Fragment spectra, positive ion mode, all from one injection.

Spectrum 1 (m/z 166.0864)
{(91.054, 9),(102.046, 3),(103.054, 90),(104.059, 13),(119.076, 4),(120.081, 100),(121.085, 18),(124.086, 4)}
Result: [M+H]+ of C9H11NO2; a weak lead is Phenylalanine, NC(Cc1ccccc1)C(=O)O or something close to it. tR 0.8 min.
Candidates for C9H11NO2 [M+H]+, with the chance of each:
  0.35 Phenylalanine, NC(Cc1ccccc1)C(=O)O
  0.65 none of these
Peaks:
  120.081 = C8H10N+ (CH2O2 lost)
  103.054 = C8H7+ (CH5NO2 lost)
  91.054 = C7H7+ (C2H5NO2 lost)

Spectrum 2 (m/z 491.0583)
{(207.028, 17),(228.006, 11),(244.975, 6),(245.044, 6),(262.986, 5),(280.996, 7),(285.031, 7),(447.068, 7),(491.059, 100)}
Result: [M+Na]+ of C23H16O11; best candidate, uncertain: cromolyn, O=C(O)c1cc(=O)c2c(OCC(O)COc3cccc4oc(C(=O)O)cc(=O)c34)cccc2o1. Class: Benzopyrans. tR 3.7 min.
Candidates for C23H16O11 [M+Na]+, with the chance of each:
  0.55 cromolyn, O=C(O)c1cc(=O)c2c(OCC(O)COc3cccc4oc(C(=O)O)cc(=O)c34)cccc2o1
  0.18 O=C(O)c1cc(=O)c2cc(OCC(O)COc3cccc4oc(C(=O)O)cc(=O)c34)ccc2o1
  0.04 O=C(O)c1cc(=O)c2c(OCC(O)COc3cccc4c(=O)cc(C(=O)O)oc34)cccc2o1
  0.03 O=C(O)c1cc(=O)c2c(OCC(O)COc3cccc4occ(C(=O)O)c(=O)c34)cccc2o1
  0.20 none of these
Peaks:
  491.059 = C23H16NaO11+ precursor
  447.068 = C22H16NaO9+ (CO2 lost)

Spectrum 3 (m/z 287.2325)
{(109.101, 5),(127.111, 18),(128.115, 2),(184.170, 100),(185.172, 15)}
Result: Likely carboxymethyl-dimethyl-[3-(octanoylamino)propyl]azanium, CCCCCCCC(=O)NCCC[N+](C)(C)CC(=O)[O-] (C15H30N2O3, [M+H]+). tR 4.4 min.
Candidates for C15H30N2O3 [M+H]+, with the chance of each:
  0.82 carboxymethyl-dimethyl-[3-(octanoylamino)propyl]azanium, CCCCCCCC(=O)NCCC[N+](C)(C)CC(=O)[O-]
  0.18 none of these
Peaks:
  184.170 = C11H22NO+ from *CCCNC(=O)CCCCCCC
  127.111 = C8H15O+ from *C(=O)CCCCCCC
  109.101 = C8H13+ (C7H18N2O3 lost)

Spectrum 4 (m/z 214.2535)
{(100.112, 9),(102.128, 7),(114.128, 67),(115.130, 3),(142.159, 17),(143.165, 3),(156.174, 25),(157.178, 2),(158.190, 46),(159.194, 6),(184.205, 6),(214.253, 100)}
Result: Likely tributyl(ethyl)azanium, CCCC[N+](CC)(CCCC)CCCC (C14H32N, [M]+). Class: Organonitrogen compounds. tR 4.6 min.
Candidates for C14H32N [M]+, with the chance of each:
  0.70 tributyl(ethyl)azanium, CCCC[N+](CC)(CCCC)CCCC
  0.30 none of these
Peaks:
  214.253 = C14H32N+ precursor
  184.205 = C12H26N+ (C2H6 lost)
  158.190 = C10H24N+ (C4H8 lost)
  156.174 = C10H22N+ (C4H10 lost)
  142.159 = C9H20N+ (C5H12 lost)
  114.128 = C7H16N+ (C7H16 lost)
  102.128 = C6H16N+ (C8H16 lost)
  100.112 = C6H14N+ (C8H18 lost)

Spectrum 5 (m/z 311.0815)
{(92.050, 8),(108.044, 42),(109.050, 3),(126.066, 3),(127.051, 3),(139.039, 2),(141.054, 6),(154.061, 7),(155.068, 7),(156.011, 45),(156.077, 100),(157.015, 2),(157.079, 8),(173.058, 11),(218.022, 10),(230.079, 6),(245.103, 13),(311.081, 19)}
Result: Likely Sulfadimethoxine, COc1cc(NS(=O)(=O)c2ccc(N)cc2)nc(OC)n1 (C12H14N4O4S, [M+H]+). Class: Benzene and substituted derivatives. tR 4.7 min.
Candidates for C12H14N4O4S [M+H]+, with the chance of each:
  0.78 Sulfadimethoxine, COc1cc(NS(=O)(=O)c2ccc(N)cc2)nc(OC)n1
  0.09 sulphamoprine, COc1cc(OC)nc(NS(=O)(=O)c2ccc(N)cc2)n1
  0.05 Sulfadoxine, COc1ncnc(NS(=O)(=O)c2ccc(N)cc2)c1OC
  0.08 none of these
Peaks:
  311.081 = C12H15N4O4S+ precursor
  245.103 = C12H13N4O2+ (H2O2S lost)
  218.022 = C6H8N3O4S+ from *S(=O)(=O)Nc1cc(OC)nc(OC)n1
  156.077 = C6H10N3O2+ from *Nc1cc(OC)nc(OC)n1
  156.011 = C6H6NO2S+ from *S(=O)(=O)c1ccc(N)cc1
  154.061 = C6H8N3O2+ from *Nc1cc(OC)nc(OC)n1
  141.054 = C7H9O3+ (C5H6N4OS lost)
  108.044 = C6H6NO+
  92.050 = C6H6N+ from *c1ccc(N)cc1

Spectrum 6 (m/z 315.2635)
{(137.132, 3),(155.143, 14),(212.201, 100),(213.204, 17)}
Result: [M+H]+ of C17H34N2O3; best candidate, uncertain: 2-[3-(decanoylamino)propyl-dimethylazaniumyl]acetate, CCCCCCCCCC(=O)NCCC[N+](C)(C)CC(=O)[O-]. tR 5.4 min.
Candidates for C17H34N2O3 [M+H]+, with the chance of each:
  0.54 2-[3-(decanoylamino)propyl-dimethylazaniumyl]acetate, CCCCCCCCCC(=O)NCCC[N+](C)(C)CC(=O)[O-]
  0.46 none of these
Peaks:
  212.201 = C13H26NO+ (C4H9NO2 lost)
  155.143 = C10H19O+ (C7H16N2O2 lost)

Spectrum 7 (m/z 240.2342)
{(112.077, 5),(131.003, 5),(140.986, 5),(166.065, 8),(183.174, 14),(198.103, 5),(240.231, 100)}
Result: Tentative composition C15H30NO+. This scan alone may not settle the call. tR 6.2 min.

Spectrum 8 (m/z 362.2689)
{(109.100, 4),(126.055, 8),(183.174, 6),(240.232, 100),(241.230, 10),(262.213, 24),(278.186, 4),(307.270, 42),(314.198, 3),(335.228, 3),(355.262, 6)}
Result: Tentative composition C20H37NNaO3+. This ion alone may not settle the call. tR 6.2 min.
Peaks:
  240.232 = C15H30NO+ (C5H7NaO2 lost)
  183.174 = C12H23O+ (C8H14NNaO2 lost)
  126.055 = C6H8NO2+

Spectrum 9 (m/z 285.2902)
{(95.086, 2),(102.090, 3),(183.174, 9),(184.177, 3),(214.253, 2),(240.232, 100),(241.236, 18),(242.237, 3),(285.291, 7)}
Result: [M+H]+ of C17H36N2O; probably N-[3-(Dimethylamino)propyl]dodecanamide, CCCCCCCCCCCC(=O)NCCCN(C)C or a near isomer. Class: Fatty Acyls. tR 6.3 min.
Candidates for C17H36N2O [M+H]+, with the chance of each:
  0.90 N-[3-(Dimethylamino)propyl]dodecanamide, CCCCCCCCCCCC(=O)NCCCN(C)C
  0.10 none of these
Peaks:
  285.291 = C17H37N2O+ precursor
  240.232 = C15H30NO+ (C2H7N lost)
  183.174 = C12H23O+ (C5H14N2 lost)

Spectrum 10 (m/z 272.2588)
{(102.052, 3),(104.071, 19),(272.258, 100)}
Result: Composition C16H34NO2+; not identified further. tR 6.5 min.
Candidates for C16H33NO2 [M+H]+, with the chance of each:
  0.30 2-(Dodecyldimethylammonio)acetate, CCCCCCCCCCCC[N+](C)(C)CC(=O)[O-]
  0.70 none of these
Peaks:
  272.258 = C16H34NO2+ precursor
  104.071 = C4H10NO2+ (C12H24 lost)

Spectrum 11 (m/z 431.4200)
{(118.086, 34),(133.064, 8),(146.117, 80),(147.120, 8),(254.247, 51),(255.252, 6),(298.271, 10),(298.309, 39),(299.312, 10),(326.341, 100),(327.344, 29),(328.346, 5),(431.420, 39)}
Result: [M+H]+ of C25H54N2O3; probably CCCCCCCCCCCCCCCCN(CCO)CCCN(CCO)CCO or a near isomer. Class: Organonitrogen compounds. tR 6.9 min.
Candidates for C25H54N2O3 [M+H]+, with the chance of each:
  0.71 CCCCCCCCCCCCCCCCN(CCO)CCCN(CCO)CCO
  0.29 none of these
Peaks:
  431.420 = C25H55N2O3+ precursor
  326.341 = C21H44NO+ (C4H11NO2 lost)
  298.309 = C19H40NO+ (C6H15NO2 lost)
  146.117 = C7H16NO2+
  118.086 = C5H12NO2+

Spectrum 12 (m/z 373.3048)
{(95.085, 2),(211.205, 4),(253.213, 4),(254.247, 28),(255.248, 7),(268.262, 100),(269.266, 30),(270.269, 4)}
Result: Ion C20H41N2O4+, likely [M+H]+ of C20H40N2O4; structure open. This scan alone may not settle the call. tR 6.9 min.
Candidates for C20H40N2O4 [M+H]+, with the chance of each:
  0.39 CCCCCCCCCCCCCC(=O)NCCN(CCO)CC(=O)O
  0.61 none of these
Peaks:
  268.262 = C17H34NO+ (C3H7NO3 lost)
  254.247 = C16H32NO+ (C4H9NO3 lost)

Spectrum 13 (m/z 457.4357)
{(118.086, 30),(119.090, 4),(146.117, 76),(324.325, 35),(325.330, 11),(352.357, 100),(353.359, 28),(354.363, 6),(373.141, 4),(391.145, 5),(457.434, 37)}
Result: [M+H]+ of C27H56N2O3; a weak lead is CCCCCCCCC=CCCCCCCCCN(CCO)CCCN(CCO)CCO or something close to it. tR 7.2 min.
Candidates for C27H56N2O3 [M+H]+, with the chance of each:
  0.65 CCCCCCCCC=CCCCCCCCCN(CCO)CCCN(CCO)CCO
  0.35 none of these
Peaks:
  457.434 = C27H57N2O3+ precursor
  352.357 = C23H46NO+ (C4H11NO2 lost)
  324.325 = C21H42NO+ (C6H15NO2 lost)
  146.117 = C7H16NO2+
  118.086 = C5H12NO2+

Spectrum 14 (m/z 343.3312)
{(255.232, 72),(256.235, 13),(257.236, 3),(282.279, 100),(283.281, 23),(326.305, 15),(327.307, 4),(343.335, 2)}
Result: Ion C20H43N2O2+, likely [M+H]+ of C20H42N2O2; structure open. tR 7.6 min.
Candidates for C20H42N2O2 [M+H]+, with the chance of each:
  0.30 N-[2-(2-hydroxyethylamino)ethyl]hexadecanamide, CCCCCCCCCCCCCCCC(=O)NCCNCCO
  0.09 CCCCCCCCCCCCCCCC(=O)N(CCN)CCO (in silico)
  0.61 none of these
Peaks:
  343.335 = C20H43N2O2+ precursor
  326.305 = C20H40NO2+ (NH3 lost)
  282.279 = C18H36NO+ (C2H7NO lost)
  255.232 = C16H31O2+ (C4H12N2 lost)

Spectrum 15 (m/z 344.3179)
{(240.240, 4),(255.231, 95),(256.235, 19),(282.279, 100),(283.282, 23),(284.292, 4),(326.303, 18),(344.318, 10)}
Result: Tentative composition C20H42NO3+. tR 7.6 min.
Peaks:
  344.318 = C20H42NO3+ precursor
  326.303 = C20H40NO2+ (H2O lost)
  284.292 = C18H38NO+ (C2H4O2 lost)
  282.279 = C18H36NO+ (C2H6O2 lost)
  255.231 = C16H31O2+ (C4H11NO lost)

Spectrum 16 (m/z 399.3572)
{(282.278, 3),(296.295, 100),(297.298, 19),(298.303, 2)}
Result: [M+H]+ of C23H46N2O3; probably pendecamaine, CCCCCCCCCCCCCCCC(=O)NCCC[N+](C)(C)CC(=O)[O-] or a near isomer. Class: Carboxylic acids and derivatives. tR 7.7 min.
Candidates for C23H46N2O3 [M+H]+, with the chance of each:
  0.80 pendecamaine, CCCCCCCCCCCCCCCC(=O)NCCC[N+](C)(C)CC(=O)[O-]
  0.20 none of these
Peaks:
  296.295 = C19H38NO+ (C4H9NO2 lost)

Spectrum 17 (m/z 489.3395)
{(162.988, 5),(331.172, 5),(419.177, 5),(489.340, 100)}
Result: Tentative composition C24H50NaO8+. This ion alone may not settle the call. tR 7.7 min.

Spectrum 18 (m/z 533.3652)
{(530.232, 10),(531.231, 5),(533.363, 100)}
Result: Composition C26H54NaO9+; not identified further. This ion alone may not settle the call. tR 7.7 min.

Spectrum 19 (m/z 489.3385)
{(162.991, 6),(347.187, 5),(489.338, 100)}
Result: Tentative composition C24H50NaO8+. This ion alone may not settle the call. tR 7.7 min.

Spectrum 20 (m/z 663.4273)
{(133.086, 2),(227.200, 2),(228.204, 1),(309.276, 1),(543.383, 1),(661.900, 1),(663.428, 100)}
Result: [M+Na]+ of C32H64O12; a weak lead is CCCCCCCCCCCC(=O)OCCOCCOCCOCCOCCOCCOCCOCCOCCOCCO or something close to it. This scan alone may not settle the call. tR 8.2 min.
Candidates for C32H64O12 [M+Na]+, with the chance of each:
  0.57 CCCCCCCCCCCC(=O)OCCOCCOCCOCCOCCOCCOCCOCCOCCOCCO
  0.43 none of these
Peaks:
  663.428 = C32H64NaO12+ precursor
  227.200 = C14H27O2+

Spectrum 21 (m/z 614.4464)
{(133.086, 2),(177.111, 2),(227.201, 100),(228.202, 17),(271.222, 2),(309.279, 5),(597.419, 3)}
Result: [M+NH4]+ of C30H60O11; probably CCCCCCCCCCCC(=O)OCCOCCOCCOCCOCCOCCOCCOCCOCCO or a near isomer. Class: Fatty Acyls. tR 8.2 min.
Candidates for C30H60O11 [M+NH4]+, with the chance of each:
  0.70 CCCCCCCCCCCC(=O)OCCOCCOCCOCCOCCOCCOCCOCCOCCO
  0.30 none of these
Peaks:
  309.279 = C20H37O2+
  227.201 = C14H27O2+

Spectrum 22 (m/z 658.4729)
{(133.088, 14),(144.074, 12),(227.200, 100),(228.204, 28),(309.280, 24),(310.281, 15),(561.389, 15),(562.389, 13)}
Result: [M+NH4]+ of C32H64O12; a weak lead is CCCCCCCCCCCC(=O)OCCOCCOCCOCCOCCOCCOCCOCCOCCOCCO or something close to it. tR 8.2 min.
Candidates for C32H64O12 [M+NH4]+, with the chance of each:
  0.70 CCCCCCCCCCCC(=O)OCCOCCOCCOCCOCCOCCOCCOCCOCCOCCO
  0.30 none of these
Peaks:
  562.389 = C29H56NO9+ (C3H12O3 lost)
  309.280 = C20H37O2+
  227.200 = C14H27O2+

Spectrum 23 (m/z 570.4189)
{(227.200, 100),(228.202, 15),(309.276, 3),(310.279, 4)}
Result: [M+NH4]+ of C28H56O10; probably CCCCCCCCCCCC(=O)OCCOCCOCCOCCOCCOCCOCCOCCO or a near isomer. Class: Fatty Acyls. tR 8.3 min.
Candidates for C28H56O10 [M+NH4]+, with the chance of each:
  0.75 CCCCCCCCCCCC(=O)OCCOCCOCCOCCOCCOCCOCCOCCO
  0.25 none of these
Peaks:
  227.200 = C14H27O2+

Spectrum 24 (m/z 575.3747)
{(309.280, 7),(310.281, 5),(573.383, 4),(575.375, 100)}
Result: Tentative composition C28H56NaO10+. This scan alone may not settle the call. tR 8.3 min.

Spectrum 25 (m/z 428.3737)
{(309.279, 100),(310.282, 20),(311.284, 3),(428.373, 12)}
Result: [M]+ of C25H50NO4; a weak lead is CCCCCCCCC=CCCCCCCCC(=O)OCC[N+](C)(CCO)CCO or something close to it. tR 8.3 min.
Candidates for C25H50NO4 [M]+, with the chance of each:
  0.59 CCCCCCCCC=CCCCCCCCC(=O)OCC[N+](C)(CCO)CCO
  0.41 none of these
Peaks:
  428.373 = C25H50NO4+ precursor
  309.279 = C20H37O2+ (C5H13NO2 lost)

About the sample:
Organism listed for the study: Homo sapiens
Instrument: maXis
Material: child mattress dust
Health: asthma
Title: Mattress Dust
MassIVE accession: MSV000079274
